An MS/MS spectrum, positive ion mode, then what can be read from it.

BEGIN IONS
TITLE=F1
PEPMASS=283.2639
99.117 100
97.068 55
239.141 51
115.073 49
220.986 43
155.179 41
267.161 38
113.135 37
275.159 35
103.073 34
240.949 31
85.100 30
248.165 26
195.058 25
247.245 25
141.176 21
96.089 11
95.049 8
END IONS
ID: Fragments: 155.179 C11H23+, 99.117 C7H15+, 85.100 C6H13+. Ion formula probably C18H35O2+. Some main peaks are unassigned, so the spectrum may be mixed. Observed at 56 s.

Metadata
Organism listed for the study: Homo sapiens
Instrument: maXis
Method: UPLC-Q-TOF maXis positive mode
Material: personal beauty product
Title: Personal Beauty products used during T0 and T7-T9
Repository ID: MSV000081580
